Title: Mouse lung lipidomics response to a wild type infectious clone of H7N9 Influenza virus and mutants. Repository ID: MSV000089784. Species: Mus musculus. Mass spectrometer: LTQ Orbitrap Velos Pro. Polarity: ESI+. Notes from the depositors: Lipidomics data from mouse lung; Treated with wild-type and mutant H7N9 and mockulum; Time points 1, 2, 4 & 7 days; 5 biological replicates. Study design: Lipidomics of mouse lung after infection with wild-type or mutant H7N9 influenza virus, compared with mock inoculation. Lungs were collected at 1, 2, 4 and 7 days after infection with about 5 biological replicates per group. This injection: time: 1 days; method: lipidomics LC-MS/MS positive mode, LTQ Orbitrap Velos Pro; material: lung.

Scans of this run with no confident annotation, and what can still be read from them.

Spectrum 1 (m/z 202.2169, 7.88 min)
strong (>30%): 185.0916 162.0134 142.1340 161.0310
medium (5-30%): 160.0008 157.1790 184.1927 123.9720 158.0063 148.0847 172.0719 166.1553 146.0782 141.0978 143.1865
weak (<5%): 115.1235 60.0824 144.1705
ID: Ion formula probably C12H28NO+. A better scan would help confirm this. Much of the strong signal is not assigned to this ion.

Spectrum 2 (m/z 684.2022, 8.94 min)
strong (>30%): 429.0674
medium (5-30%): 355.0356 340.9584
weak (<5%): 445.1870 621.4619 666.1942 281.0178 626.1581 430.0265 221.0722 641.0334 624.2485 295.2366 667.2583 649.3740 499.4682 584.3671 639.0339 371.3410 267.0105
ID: Likely siloxane background ion. A better scan would help confirm this. Estimated probability 0.93.

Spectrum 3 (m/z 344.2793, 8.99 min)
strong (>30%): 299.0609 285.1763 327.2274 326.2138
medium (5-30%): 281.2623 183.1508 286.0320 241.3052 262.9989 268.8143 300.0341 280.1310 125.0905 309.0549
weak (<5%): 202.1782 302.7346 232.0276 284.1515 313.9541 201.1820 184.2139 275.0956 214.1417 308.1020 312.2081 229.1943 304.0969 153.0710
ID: Ion formula probably C19H38NO4+. Much of the strong signal is not assigned to this ion.

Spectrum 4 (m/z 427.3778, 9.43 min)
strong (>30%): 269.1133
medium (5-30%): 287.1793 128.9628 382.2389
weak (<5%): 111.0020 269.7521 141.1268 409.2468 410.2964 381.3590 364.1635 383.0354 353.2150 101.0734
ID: Ion formula C26H51O4+; adduct and structure open. A better scan would help confirm this. Much of the strong signal is not assigned to this ion.

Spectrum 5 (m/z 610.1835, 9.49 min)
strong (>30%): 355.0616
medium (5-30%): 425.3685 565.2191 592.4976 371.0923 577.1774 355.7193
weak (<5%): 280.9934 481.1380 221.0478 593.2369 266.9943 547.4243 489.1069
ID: Likely siloxane background ion. A better scan would help confirm this. Estimated probability 0.93.

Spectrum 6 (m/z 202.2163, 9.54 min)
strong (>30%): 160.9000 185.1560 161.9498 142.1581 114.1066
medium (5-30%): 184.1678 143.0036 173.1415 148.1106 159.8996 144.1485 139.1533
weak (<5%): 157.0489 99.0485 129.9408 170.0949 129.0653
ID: Ion formula probably C12H28NO+. Much of the strong signal is not assigned to this ion.

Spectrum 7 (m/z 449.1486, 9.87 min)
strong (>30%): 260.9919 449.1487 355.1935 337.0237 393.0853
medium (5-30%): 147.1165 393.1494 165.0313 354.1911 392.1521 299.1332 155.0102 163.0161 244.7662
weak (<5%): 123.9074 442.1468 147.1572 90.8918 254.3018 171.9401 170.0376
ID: Losses from the precursor: C4H8 to 393.0853. Small ions: 147.1165 C11H15+.

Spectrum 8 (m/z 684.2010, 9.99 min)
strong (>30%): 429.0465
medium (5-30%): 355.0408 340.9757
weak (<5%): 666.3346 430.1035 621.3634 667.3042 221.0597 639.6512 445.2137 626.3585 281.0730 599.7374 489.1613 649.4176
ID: Likely siloxane background ion. A better scan would help confirm this. Estimated probability 0.93.
